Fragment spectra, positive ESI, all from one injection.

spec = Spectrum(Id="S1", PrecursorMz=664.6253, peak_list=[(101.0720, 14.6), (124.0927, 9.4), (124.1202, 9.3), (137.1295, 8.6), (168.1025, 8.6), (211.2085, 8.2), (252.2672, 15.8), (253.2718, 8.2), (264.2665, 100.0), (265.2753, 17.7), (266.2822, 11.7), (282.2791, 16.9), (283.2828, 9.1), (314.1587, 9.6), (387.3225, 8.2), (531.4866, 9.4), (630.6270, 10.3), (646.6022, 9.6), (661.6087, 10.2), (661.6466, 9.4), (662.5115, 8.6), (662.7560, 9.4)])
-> Likely formula C42H81NO4 ([M+H]+, ion C42H82NO4+). Confidence 0.74. Observed at 11.6 min.
Peak formulas, by exact mass: 168.1025 C9H14NO2+; 252.2672 C17H34N+; 264.2665 C18H34N+; 266.2822 C18H36N+; 282.2791 C18H36NO+

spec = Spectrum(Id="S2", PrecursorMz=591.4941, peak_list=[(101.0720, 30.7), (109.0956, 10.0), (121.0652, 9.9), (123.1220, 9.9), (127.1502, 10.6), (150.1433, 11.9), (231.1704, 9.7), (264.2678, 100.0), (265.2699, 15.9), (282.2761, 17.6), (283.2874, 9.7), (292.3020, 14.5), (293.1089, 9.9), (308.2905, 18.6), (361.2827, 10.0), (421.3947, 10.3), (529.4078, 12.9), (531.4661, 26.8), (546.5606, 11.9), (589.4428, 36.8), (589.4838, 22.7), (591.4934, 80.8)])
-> Small ions: 121.0652 C8H9O+. Formula: undetermined. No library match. Observed at 12.6 min.

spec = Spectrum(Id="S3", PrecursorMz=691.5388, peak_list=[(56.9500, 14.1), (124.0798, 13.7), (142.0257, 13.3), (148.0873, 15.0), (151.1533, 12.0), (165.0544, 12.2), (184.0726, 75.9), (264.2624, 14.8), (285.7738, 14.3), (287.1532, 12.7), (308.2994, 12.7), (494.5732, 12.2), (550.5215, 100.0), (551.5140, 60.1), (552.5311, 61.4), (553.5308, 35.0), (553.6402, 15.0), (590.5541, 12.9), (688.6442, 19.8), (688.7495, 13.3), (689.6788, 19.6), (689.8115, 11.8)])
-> Ion formula probably C37H76N2O7P+. This scan alone may not settle the call. Confidence 0.77. Observed at 13.2 min.
Peak formulas, by exact mass: 142.0257 C2H9NO4P+; 148.0873 C10H12O+•; 165.0544 C9H9O3+; 550.5215 C35H68NO3+; 551.5140 C34H67N2O3+; 552.5311 C35H70NO3+; 553.5308 C34H69N2O3+

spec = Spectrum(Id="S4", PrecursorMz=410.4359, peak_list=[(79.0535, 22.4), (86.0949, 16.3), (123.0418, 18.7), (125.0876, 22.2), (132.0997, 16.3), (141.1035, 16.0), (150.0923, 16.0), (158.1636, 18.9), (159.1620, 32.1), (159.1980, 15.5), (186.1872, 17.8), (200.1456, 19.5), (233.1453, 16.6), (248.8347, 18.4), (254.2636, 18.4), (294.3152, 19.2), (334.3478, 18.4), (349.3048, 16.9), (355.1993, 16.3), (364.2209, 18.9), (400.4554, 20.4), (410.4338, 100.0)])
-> Ion formula probably C27H56NO+. Some main peaks are unassigned, so the spectrum may be mixed. Observed at 12.8 min.

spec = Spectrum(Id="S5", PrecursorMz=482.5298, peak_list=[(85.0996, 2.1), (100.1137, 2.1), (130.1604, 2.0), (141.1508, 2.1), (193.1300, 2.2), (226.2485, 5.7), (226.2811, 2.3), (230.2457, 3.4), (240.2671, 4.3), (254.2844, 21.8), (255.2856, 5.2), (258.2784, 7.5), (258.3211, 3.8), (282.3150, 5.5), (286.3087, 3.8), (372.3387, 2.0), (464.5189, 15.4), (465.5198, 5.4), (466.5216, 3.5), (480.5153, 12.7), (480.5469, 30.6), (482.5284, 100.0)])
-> Likely formula C32H67NO ([M+H]+, ion C32H68NO+). Observed at 13.0 min.

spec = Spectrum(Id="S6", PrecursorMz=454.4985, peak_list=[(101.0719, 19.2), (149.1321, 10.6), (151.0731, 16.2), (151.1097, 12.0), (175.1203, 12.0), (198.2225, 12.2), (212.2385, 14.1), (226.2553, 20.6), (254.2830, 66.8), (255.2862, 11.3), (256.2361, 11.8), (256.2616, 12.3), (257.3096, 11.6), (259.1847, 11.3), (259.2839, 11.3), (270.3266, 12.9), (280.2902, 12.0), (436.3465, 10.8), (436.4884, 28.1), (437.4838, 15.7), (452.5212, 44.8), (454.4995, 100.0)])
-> Ion formula probably C30H64NO+. Observed at 12.6 min.

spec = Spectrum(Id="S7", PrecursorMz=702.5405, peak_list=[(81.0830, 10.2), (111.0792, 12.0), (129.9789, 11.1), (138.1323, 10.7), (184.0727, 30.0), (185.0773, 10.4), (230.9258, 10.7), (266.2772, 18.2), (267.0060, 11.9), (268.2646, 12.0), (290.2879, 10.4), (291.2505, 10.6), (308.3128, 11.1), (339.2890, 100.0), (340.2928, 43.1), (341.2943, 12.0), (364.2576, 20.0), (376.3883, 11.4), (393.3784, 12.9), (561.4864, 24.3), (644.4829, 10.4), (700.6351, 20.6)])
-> Ion formula probably C39H77NO7P+. Observed at 12.9 min.

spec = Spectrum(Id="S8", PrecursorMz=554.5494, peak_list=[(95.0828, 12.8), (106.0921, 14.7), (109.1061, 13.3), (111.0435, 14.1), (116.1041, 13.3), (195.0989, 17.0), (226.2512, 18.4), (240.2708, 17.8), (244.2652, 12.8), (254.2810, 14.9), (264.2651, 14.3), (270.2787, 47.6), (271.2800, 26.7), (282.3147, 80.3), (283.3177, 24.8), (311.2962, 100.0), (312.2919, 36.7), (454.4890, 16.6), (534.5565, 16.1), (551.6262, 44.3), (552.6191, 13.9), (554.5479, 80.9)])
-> Ion formula probably C35H72NO3+. Observed at 11.8 min.

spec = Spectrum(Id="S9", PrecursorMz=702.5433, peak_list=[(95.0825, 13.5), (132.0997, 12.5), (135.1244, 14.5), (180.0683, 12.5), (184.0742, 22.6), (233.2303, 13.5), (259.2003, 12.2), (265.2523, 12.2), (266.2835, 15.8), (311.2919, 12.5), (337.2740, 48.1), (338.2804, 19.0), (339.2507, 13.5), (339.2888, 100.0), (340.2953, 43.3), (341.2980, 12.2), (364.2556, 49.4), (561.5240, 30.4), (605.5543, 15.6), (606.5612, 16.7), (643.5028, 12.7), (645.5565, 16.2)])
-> The ion is C39H77NO7P+. Observed at 11.9 min.

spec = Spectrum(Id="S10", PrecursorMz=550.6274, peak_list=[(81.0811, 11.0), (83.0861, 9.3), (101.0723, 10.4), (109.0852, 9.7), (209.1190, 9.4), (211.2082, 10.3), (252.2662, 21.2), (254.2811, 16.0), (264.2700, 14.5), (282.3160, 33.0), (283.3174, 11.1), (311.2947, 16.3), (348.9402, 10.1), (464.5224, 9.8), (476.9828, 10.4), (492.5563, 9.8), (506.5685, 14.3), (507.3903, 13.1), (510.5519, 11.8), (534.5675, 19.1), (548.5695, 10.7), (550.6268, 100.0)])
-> Ion formula probably C38H80N+. Observed at 12.3 min.

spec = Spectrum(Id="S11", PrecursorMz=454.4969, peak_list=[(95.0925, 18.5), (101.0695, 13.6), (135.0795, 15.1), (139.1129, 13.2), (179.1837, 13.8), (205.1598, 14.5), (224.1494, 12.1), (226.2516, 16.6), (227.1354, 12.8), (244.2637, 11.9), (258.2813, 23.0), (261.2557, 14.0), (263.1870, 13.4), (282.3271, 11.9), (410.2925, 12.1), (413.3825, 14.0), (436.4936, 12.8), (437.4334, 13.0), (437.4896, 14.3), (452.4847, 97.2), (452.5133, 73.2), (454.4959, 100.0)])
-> Ion formula probably C30H64NO+. This scan alone may not settle the call. Observed at 12.1 min.

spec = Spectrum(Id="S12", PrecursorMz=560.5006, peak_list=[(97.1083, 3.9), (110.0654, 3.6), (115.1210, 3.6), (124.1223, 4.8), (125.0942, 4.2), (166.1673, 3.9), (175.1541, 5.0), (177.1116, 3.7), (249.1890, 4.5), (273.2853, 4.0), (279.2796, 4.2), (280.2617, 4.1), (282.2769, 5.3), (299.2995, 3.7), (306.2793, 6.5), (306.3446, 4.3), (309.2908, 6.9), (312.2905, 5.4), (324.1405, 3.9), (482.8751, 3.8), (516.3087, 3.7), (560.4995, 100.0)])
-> The ion is C34H67NNaO3+. Another ion of the same compound would help confirm this. Observed at 13.0 min.

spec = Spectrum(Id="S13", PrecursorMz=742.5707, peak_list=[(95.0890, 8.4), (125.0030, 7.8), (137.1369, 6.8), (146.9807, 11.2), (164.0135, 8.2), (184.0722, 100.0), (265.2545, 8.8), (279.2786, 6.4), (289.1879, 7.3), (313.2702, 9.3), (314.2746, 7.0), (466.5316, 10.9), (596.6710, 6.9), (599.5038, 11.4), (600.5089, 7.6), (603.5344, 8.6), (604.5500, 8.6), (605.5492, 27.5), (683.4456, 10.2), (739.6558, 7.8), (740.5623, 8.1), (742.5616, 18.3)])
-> Tentatively the lipid PC O-34:3 (C42H80NO7P, [M+H]+). This scan alone may not settle the call. Confidence 0.60. Observed at 13.2 min.
Peak formulas, by exact mass: 466.5316 C32H68N+; 599.5038 C39H67O4+; 600.5089 C35H71NO4P+; 603.5344 C39H71O4+; 605.5492 C39H73O4+

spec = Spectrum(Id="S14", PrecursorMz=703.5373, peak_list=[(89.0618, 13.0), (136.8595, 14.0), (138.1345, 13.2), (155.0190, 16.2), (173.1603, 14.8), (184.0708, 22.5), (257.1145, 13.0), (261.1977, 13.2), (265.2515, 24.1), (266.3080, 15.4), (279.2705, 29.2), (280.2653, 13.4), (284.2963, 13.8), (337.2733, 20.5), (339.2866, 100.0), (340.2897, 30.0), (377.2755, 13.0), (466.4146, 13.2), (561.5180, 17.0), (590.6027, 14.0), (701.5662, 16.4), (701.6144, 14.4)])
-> Formula: undetermined. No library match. Observed at 12.2 min.

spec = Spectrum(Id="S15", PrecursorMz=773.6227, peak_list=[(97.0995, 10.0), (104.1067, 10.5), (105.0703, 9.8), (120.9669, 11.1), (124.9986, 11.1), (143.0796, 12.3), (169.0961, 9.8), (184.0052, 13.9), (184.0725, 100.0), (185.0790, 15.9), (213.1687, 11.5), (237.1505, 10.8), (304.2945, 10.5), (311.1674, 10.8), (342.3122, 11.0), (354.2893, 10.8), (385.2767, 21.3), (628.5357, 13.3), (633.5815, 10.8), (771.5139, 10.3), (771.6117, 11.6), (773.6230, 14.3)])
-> Small ions: 105.0703 C8H9+, 104.1067 C5H14NO+. Formula: undetermined. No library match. Observed at 12.2 min.

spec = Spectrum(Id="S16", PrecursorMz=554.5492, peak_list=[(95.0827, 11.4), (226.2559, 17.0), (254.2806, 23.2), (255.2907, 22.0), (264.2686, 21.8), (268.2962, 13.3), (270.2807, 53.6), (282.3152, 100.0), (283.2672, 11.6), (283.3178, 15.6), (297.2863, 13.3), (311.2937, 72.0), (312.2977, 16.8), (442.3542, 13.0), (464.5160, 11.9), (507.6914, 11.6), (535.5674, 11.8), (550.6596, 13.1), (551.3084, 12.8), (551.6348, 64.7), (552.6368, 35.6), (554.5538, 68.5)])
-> Ion formula probably C35H72NO3+. Observed at 13.0 min.

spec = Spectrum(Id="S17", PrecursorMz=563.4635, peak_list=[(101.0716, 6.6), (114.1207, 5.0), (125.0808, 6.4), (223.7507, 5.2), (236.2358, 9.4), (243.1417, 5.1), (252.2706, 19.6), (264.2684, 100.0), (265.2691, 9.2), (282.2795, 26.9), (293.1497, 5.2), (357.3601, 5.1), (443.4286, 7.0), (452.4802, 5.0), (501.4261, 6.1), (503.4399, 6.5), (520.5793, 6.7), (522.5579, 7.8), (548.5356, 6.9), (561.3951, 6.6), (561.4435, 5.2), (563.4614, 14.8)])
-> Likely formula C30H59NO7 ([M+NH4]+, ion C30H63N2O7+). Class: Sphingolipids. Confidence 0.74. Observed at 12.0 min.
Candidates for C30H59NO7 [M+NH4]+, with the chance of each: CCCCCCCCCCCCCC=CC(O)C(CO)NC(=O)CCOCCOCCOCCOCCC 0.38; other 0.62
Peak formulas, by exact mass: 101.0716 C4H9N2O+; 236.2358 C16H30N+; 264.2684 C18H34N+; 282.2795 C18H36NO+; 501.4261 C28H57N2O5+ (loss of C2H6O2); 503.4399 C28H59N2O5+ (loss of C2H4O2); 563.4614 C30H63N2O7+ (precursor)

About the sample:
Organism listed for the study: Pseudomonas aeruginosa group
Acquired on: maXis
Study design: Sputum samples from people with cystic fibrosis, healthy controls and a control group were grown in artificial media mimicking the CF lung at different pH values. The design tests how medium pH affects the metabolome of the resulting cultures. Raw sputum samples are also included.
Setting: pH 6.5
Health: cystic fibrosis
Material: sputum culture in artificial CF medium
Title: WinCF pH Experiments
Keywords: cystic fibrosis
